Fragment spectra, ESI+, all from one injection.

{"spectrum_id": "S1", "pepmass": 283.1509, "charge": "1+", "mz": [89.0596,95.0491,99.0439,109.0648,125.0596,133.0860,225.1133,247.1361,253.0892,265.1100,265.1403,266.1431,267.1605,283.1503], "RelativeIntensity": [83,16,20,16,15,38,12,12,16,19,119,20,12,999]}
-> Ion formula probably C13H24NaO5+. A better scan would help confirm this. Confidence 0.85. Elutes at 88 s.
Assigned peaks: 89.0596 C4H9O2+ | 95.0491 C6H7O+ | 99.0439 C5H7O2+ | 109.0648 C7H9O+ | 125.0596 C7H9O2+ | 265.1403 C13H22NaO4+ loss of H2O | 283.1503 C13H24NaO5+ (precursor)

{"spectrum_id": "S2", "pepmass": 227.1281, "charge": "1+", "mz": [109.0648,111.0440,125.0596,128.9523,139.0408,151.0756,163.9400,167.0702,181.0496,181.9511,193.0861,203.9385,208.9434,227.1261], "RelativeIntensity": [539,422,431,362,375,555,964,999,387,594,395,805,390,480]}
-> Ion formula probably C12H19O4+. Elutes at 82 s.

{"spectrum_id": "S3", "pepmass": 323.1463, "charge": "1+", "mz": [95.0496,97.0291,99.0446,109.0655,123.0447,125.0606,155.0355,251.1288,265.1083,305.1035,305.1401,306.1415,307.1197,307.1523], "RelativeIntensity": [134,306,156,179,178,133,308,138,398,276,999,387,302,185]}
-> Small ions: 125.0606 C7H9O2+, 109.0655 C7H9O+. No formula scored well. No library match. Elutes at 89 s.

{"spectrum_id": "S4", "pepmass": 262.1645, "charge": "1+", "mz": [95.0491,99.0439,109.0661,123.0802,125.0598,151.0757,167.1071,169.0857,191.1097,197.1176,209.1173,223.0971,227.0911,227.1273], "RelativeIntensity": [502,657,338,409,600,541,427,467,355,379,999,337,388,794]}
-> Ion formula probably C12H24NO5+. Confidence 0.60. Elutes at 92 s.
Assigned peaks: 95.0491 C6H7O+ | 99.0439 C5H7O2+ | 109.0661 C7H9O+ | 125.0598 C7H9O2+ | 151.0757 C9H11O2+ | 167.1071 C10H15O2+ loss of C2H9NO3 | 169.0857 C9H13O3+ loss of C3H11NO2 | 197.1176 C11H17O3+ loss of CH7NO2 | 209.1173 C12H17O3+ loss of 2 H2O + NH3 | 227.1273 C12H19O4+ loss of H2O + NH3

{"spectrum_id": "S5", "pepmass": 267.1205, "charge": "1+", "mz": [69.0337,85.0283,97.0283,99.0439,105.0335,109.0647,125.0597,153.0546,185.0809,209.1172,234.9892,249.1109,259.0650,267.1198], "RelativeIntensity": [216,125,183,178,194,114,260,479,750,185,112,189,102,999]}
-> Likely formula C12H20O5 ([M+Na]+, ion C12H20NaO5+). A better scan would help confirm this. Confidence 0.82. Elutes at 99 s.
Assigned peaks: 69.0337 C4H5O+ | 85.0283 C4H5O2+ | 97.0283 C5H5O2+ | 99.0439 C5H7O2+ | 105.0335 C7H5O+ | 109.0647 C7H9O+ | 125.0597 C7H9O2+ | 153.0546 C8H9O3+ | 185.0809 C9H13O4+ loss of C3H7NaO | 209.1172 C12H17O3+ loss of H3NaO2 | 249.1109 C12H18NaO4+ loss of H2O | 267.1198 C12H20NaO5+ (precursor)

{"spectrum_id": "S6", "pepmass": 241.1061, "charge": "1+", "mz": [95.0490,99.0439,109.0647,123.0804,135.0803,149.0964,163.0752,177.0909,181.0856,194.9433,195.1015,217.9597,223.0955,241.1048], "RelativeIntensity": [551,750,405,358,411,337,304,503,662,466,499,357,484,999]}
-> Ion formula probably C12H17O5+. A better scan would help confirm this. Confidence 0.75. Elutes at 91 s.
Assigned peaks: 95.0490 C6H7O+ | 99.0439 C5H7O2+ | 109.0647 C7H9O+ | 163.0752 C10H11O2+ loss of C2H6O3 | 177.0909 C11H13O2+ loss of CH2O2 + H2O | 181.0856 C10H13O3+ loss of C2H4O2 | 195.1015 C11H15O3+ loss of CH2O2 | 223.0955 C12H15O4+ loss of H2O | 241.1048 C12H17O5+ (precursor)

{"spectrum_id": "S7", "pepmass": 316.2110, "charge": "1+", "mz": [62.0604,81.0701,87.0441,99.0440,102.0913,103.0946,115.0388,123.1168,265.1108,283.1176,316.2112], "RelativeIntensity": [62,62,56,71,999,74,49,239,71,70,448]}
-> Likely formula C16H29NO5 ([M+H]+, ion C16H30NO5+). Confidence 0.86. Elutes at 85 s.
Assigned peaks: 62.0604 C2H8NO+ | 81.0701 C6H9+ | 87.0441 C4H7O2+ | 99.0440 C5H7O2+ | 102.0913 C5H12NO+ | 115.0388 C5H7O3+ | 123.1168 C9H15+ | 316.2112 C16H30NO5+ (precursor)
Ranked candidates for C16H29NO5 [M+H]+: COC(=O)CCC(=O)OCCN1C(C)(C)CC(O)CC1(C)C, p=11% | CC1(C)CC(OC(=O)CCCC(=O)O)CC(C)(C)N1CCO (in silico), p=3% | COC(=O)CCC(=O)OC1CC(C)(C)N(CCO)C(C)(C)C1 (in silico), p=3% | something else, p=83%

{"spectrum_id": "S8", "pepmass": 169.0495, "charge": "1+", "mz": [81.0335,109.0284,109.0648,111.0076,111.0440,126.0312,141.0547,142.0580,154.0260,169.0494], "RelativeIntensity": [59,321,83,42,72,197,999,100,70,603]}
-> Likely formula C8H8O4 ([M+H]+, ion C8H9O4+). Confidence 0.83. Elutes at 85 s.
Assigned peaks: 81.0335 C5H5O+ loss of C3H4O3 | 109.0284 C6H5O2+ loss of C2H4O2 | 111.0076 C5H3O3+ loss of C3H6O | 111.0440 C6H7O2+ loss of C2H2O2 | 141.0547 C7H9O3+ loss of CO | 169.0494 C8H9O4+ (precursor)
Ranked candidates for C8H8O4 [M+H]+: 2,6-Dimethoxyquinone, COC1=CC(=O)C=C(OC)C1=O, p=30% | 2,5-Dimethoxy-1,4-benzoquinone, COC1=CC(=O)C(OC)=CC1=O, p=17% | 4,5-dimethoxycyclohexa-3,5-diene-1,2-dione, COC1=CC(=O)C(=O)C=C1OC, p=9% | 3,5-dimethoxycyclohexa-3,5-diene-1,2-dione, COC1=CC(=O)C(=O)C(OC)=C1, p=5% | something else, p=39%

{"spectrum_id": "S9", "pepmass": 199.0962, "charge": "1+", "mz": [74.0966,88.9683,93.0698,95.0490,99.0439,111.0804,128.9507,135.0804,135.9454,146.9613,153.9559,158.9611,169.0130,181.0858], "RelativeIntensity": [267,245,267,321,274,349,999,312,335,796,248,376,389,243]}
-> The ion is C10H15O4+. A better scan would help confirm this. Much of the strong signal is not assigned to this ion. Elutes at 93 s.

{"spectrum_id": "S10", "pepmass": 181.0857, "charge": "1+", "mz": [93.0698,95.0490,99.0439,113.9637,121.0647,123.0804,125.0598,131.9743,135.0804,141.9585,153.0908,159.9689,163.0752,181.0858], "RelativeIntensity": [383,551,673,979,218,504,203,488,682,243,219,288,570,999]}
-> The ion is C10H13O3+. Confidence 0.99. Elutes at 100 s.
Assigned peaks: 93.0698 C7H9+ loss of C3H4O3 | 95.0490 C6H7O+ loss of C4H6O2 | 99.0439 C5H7O2+ loss of C5H6O | 121.0647 C8H9O+ loss of C2H4O2 | 125.0598 C7H9O2+ loss of C3H4O | 163.0752 C10H11O2+ loss of H2O | 181.0858 C10H13O3+ (precursor)

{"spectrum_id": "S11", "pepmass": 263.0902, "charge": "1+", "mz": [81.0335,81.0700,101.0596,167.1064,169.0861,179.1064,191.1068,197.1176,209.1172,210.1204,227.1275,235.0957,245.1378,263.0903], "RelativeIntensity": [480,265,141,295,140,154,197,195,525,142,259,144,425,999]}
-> Ion formula probably C12H16NaO5+. A better scan would help confirm this. Confidence 0.76. Elutes at 103 s.
Assigned peaks: 81.0335 C5H5O+ | 81.0700 C6H9+ | 101.0596 C5H9O2+ | 167.1064 C10H15O2+ loss of C2HNaO3 | 169.0861 C9H13O3+ loss of C3H3NaO2 | 179.1064 C11H15O2+ loss of CHNaO3 | 235.0957 C11H16NaO4+ loss of CO | 263.0903 C12H16NaO5+ (precursor)

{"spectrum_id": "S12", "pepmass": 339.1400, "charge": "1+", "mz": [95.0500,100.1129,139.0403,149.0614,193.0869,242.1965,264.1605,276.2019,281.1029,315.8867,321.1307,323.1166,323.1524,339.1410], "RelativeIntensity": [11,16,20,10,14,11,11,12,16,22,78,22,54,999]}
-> Precursor loses H2O to 321.1307. Small ions: 100.1129 C6H14N+, 95.0500 C6H7O+. No formula scored well. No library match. Elutes at 85 s.

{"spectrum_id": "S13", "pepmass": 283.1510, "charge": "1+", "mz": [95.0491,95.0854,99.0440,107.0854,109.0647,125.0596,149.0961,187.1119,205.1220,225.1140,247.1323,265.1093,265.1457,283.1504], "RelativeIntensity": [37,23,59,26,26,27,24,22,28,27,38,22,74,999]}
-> Small ions: 107.0854 C8H11+, 95.0854 C7H11+. No formula scored well. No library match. Elutes at 98 s.

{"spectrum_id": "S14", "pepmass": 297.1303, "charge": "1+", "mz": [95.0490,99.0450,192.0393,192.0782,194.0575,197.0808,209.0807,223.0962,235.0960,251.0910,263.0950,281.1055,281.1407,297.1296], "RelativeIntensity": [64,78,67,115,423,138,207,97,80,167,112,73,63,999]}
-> Ion formula probably C13H22NaO6+. Another ion of the same compound would help confirm this. Elutes at 98 s.

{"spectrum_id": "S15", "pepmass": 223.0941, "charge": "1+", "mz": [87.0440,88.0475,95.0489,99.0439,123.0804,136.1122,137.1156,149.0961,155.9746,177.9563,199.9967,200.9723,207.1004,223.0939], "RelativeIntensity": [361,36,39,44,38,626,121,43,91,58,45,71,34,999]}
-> Likely formula C10H16O4 ([M+Na]+, ion C10H16NaO4+). Elutes at 87 s.

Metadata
Sample origin: Homo sapiens
Mass spectrometer: Q Exactive
Preparation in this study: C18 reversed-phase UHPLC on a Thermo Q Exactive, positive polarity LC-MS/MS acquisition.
Material: feces
Method: C18 RP-UHPLC, positive mode, Q Exactive
Study: ONR HumanStudy
Keywords: Sleep
